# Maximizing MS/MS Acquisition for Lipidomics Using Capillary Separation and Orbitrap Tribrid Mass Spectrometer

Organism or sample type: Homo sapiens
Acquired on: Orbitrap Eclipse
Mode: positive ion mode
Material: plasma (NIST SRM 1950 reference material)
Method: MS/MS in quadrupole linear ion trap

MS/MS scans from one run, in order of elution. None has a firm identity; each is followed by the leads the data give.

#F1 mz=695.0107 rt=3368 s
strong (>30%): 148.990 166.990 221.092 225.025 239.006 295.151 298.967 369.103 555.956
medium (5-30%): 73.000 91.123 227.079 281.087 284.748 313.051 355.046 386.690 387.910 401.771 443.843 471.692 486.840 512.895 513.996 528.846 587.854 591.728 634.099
Reads as inorganic or metal-containing ion. This scan alone may not settle the call. Estimated probability 0.78.

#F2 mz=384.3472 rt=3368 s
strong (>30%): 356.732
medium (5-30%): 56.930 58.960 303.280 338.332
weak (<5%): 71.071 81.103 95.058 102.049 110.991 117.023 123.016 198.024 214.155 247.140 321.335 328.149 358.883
Tentative composition C23H46NO3+. Some main peaks are unassigned, so the spectrum may be mixed.

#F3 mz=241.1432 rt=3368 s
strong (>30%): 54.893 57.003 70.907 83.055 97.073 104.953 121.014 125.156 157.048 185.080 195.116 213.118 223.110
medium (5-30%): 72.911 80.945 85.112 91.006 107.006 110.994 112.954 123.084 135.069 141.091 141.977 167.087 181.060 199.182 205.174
Precursor loses C4H8 to 185.080.

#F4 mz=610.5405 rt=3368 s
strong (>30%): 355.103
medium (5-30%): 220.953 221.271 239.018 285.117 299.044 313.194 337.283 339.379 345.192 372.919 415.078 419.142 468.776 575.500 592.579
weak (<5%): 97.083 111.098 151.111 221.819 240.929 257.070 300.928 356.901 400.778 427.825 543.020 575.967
Tentative composition C37H72NO5+. Some main peaks are unassigned, so the spectrum may be mixed.

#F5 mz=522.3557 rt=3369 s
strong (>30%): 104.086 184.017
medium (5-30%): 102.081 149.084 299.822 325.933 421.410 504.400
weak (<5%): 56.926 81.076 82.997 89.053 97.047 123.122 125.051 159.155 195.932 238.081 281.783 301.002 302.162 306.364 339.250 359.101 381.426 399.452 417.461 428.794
Tentative composition C26H53NO7P+. This scan alone may not settle the call.

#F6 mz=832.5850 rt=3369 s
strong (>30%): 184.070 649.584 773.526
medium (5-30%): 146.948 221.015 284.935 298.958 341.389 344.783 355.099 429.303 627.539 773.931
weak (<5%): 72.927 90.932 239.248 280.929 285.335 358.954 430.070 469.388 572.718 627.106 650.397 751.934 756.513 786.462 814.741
Tentative composition C48H83NO8P+.

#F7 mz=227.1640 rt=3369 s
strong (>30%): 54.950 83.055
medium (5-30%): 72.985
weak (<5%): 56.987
Tentative composition C13H23O3+. Some main peaks are unassigned, so the spectrum may be mixed.

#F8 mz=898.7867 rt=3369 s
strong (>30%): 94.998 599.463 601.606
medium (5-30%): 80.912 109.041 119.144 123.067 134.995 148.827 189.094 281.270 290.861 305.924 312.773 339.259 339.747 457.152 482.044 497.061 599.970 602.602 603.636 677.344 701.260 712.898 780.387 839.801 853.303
Tentative composition C57H104NO6+.

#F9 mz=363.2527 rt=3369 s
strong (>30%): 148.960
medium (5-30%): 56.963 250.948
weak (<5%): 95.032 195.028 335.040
Composition C22H35O4+; not identified further. This scan alone may not settle the call. Some main peaks are unassigned, so the spectrum may be mixed.

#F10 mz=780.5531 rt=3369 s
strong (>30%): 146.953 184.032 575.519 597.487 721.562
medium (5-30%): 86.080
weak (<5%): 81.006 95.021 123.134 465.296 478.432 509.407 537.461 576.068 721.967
A weak lead: PC 36:5, C44H79NO8P, [M]+.

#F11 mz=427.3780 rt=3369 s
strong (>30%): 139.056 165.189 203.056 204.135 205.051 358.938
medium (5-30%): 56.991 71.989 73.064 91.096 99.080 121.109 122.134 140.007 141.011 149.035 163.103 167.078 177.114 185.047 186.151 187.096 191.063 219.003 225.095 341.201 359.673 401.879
Composition C26H51O4+; not identified further. This scan alone may not settle the call. Some main peaks are unassigned, so the spectrum may be mixed.

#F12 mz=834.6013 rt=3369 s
strong (>30%): 184.089
medium (5-30%): 86.036 146.981 651.558 [C43H73NO3+•] 775.601
weak (<5%): 124.978 273.079 299.134 355.066 491.197 629.516
A weak lead: PC 40:6, C48H84NO8P, [M+H]+. This scan alone may not settle the call. Estimated probability 0.69.

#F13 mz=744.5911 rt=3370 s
strong (>30%): 184.060 [C8H10NO4+]
medium (5-30%): 455.770 497.678 512.614 539.802 603.575 621.866 744.602
weak (<5%): 85.991 124.897 185.044 412.698 428.695 456.277 470.552 471.024 483.314 495.232 498.154 511.899 513.089 540.132 578.868 620.511 623.704 685.651
Tentative composition C42H83NO7P+.

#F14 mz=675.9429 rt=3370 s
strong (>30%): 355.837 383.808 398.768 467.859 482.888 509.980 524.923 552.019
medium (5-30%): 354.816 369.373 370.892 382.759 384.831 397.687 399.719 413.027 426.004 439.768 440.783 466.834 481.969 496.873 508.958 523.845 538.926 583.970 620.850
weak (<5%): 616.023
Reads as inorganic or metal-containing ion. Estimated probability 0.65.

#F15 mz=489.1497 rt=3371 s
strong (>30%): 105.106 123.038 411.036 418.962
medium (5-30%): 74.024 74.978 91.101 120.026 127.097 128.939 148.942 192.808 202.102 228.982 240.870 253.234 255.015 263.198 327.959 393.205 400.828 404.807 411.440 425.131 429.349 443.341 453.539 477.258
Unknown.

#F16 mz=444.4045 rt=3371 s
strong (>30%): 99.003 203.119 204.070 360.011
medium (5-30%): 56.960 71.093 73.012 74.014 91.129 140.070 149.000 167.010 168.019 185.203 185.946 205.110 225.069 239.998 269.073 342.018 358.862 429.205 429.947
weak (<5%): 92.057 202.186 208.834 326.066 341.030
Tentative composition C26H54NO4+. This scan alone may not settle the call. Some main peaks are unassigned, so the spectrum may be mixed.

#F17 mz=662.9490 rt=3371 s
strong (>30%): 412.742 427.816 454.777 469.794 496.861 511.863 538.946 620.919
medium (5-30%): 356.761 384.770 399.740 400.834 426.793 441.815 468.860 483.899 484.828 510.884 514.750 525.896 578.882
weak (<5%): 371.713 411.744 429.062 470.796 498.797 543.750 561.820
Reads as inorganic or metal-containing ion. Estimated probability 0.65.

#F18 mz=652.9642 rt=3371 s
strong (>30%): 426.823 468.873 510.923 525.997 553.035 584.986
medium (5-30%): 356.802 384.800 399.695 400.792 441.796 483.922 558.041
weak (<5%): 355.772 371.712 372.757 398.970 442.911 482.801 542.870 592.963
Reads as inorganic or metal-containing ion. Estimated probability 0.65.

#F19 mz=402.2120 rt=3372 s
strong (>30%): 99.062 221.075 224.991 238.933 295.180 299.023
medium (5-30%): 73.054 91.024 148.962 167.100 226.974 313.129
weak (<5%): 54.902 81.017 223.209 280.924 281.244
Reads as siloxane background ion. This scan alone may not settle the call. Estimated probability 0.93.
